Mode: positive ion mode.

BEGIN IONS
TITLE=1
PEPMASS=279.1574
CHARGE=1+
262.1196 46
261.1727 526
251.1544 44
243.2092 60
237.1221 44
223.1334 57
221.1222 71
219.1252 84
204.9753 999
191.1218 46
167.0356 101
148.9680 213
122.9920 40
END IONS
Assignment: Ion formula C16H23O4+; adduct and structure open. This scan alone may not settle the call. Some main peaks are unassigned, so the spectrum may be mixed. tR 82.5 min.

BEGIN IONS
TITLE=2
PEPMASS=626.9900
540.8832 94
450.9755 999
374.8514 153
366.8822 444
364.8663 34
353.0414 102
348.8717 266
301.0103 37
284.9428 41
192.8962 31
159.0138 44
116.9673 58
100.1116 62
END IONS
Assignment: Likely inorganic or metal-containing ion. tR 82.3 min.

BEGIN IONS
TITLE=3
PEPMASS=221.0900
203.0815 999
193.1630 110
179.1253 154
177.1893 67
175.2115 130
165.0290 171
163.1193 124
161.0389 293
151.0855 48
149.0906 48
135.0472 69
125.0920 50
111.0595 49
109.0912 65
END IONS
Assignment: Neutral losses: C4H8 to 165.0290. Ranked ion formulas (unconfirmed): C11H13N2O3+ 0.86. The first would be C11H12N2O3 as [M+H]+. Under C11H13N2O3+: fragments: 203.0815 C11H11N2O2+, 165.0290 C7H5N2O3+, 151.0855 C8H11N2O+. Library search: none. tR 82.0 min.

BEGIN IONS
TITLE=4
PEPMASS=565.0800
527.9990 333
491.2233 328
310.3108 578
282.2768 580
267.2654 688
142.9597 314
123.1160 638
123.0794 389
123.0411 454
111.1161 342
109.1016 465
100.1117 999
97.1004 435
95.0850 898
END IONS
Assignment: Ion formula probably C16H27N2O16P2+. tR 82.1 min.
Peaks:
  95.0850: C7H11+
  97.1004: C7H13+
  100.1117: C6H14N+
  109.1016: C8H13+
  111.1161: C8H15+
  123.0794: C8H11O+
  123.1160: C9H15+

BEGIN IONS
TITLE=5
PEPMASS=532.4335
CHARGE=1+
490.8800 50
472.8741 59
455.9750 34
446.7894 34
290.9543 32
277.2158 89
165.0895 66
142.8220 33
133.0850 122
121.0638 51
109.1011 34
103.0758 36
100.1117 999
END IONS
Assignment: Ion formula probably C33H58NO4+. This scan alone may not settle the call. tR 82.3 min.
Peaks:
  100.1117: C6H14N+
  121.0638: C8H9O+
  165.0895: C10H13O2+
  277.2158: C18H29O2+

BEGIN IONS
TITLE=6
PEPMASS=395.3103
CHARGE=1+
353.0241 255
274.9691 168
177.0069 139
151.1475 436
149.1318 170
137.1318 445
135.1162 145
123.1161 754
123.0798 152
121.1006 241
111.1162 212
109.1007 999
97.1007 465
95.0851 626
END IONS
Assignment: Fragments with one fitting formula: 151.1475 C11H19+, 149.1318 C11H17+, 137.1318 C10H17+, 135.1162 C10H15+, 123.1161 C9H15+, 121.1006 C9H13+, 111.1162 C8H15+, 109.1007 C8H13+, 97.1007 C7H13+, 95.0851 C7H11+. No formula scored well. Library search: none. tR 81.4 min.

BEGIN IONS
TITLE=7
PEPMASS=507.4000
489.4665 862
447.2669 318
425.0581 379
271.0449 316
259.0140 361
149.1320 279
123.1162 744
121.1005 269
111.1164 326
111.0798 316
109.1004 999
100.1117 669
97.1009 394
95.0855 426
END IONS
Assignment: Fragments with one fitting formula: 149.1320 C11H17+, 123.1162 C9H15+, 121.1005 C9H13+, 111.1164 C8H15+, 109.1004 C8H13+, 100.1117 C6H14N+, 97.1009 C7H13+, 95.0855 C7H11+. No formula scored well. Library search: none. tR 82.0 min.

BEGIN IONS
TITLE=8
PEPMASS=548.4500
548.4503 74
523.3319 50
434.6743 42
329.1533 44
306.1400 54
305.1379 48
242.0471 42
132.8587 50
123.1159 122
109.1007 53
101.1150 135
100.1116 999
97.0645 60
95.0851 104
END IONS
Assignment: Fragments with one fitting formula: 123.1159 C9H15+, 109.1007 C8H13+, 100.1116 C6H14N+, 97.0645 C6H9O+, 95.0851 C7H11+. Ranked ion formulas (unconfirmed): C30H62NO7+ 0.37. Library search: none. tR 82.5 min.

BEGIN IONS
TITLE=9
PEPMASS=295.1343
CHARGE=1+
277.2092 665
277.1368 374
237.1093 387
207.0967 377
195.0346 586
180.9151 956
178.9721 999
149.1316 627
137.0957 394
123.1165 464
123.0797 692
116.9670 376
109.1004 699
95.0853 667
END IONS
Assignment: Fragments with one fitting formula: 149.1316 C11H17+, 137.0957 C9H13O+, 123.1165 C9H15+, 109.1004 C8H13+, 95.0853 C7H11+. No formula scored well. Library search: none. tR 82.2 min.

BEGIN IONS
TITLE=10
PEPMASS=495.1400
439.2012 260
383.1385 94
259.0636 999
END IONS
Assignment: Ranked ion formulas (unconfirmed): C22H27N2O9S+ 0.10. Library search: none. tR 82.2 min.

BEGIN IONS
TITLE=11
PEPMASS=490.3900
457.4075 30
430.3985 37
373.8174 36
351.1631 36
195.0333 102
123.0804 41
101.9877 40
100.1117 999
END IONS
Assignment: Fragments with one fitting formula: 100.1117 C6H14N+. Ranked ion formulas (unconfirmed): C27H56NO4S+ 0.33. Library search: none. tR 81.7 min.

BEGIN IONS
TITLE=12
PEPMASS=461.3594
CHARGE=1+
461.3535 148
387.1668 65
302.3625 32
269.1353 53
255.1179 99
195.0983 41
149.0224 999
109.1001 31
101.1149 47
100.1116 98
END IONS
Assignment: Ion formula probably C29H49O4+. The call may need more than this one scan. tR 82.2 min.
Peaks:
  149.0224: C8H5O3+

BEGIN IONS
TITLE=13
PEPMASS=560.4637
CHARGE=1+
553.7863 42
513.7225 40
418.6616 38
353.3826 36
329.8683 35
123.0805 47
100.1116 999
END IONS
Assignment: Ion formula probably C35H62NO4+. tR 81.6 min.
Peaks:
  100.1116: C6H14N+
  123.0805: C8H11O+

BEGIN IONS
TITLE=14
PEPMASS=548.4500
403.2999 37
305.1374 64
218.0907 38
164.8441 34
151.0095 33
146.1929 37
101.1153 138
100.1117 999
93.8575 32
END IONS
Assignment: Fragments with one fitting formula: 100.1117 C6H14N+. Ranked ion formulas (unconfirmed): C30H62NO7+ 0.08. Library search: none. tR 81.4 min.

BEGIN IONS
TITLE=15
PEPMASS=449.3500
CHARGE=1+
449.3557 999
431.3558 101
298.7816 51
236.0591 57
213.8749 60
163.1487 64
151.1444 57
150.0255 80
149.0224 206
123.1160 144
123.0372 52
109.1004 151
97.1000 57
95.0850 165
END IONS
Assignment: Fragments with one fitting formula: 123.1160 C9H15+, 109.1004 C8H13+, 97.1000 C7H13+, 95.0850 C7H11+. No formula scored well. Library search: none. tR 81.8 min.

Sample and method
Source: Mus musculus
MS platform: LTQ Orbitrap Velos
Treatment: mock infection (PBS)
Material: lung
Method: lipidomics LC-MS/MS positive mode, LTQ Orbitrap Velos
Time: 4 days
Project: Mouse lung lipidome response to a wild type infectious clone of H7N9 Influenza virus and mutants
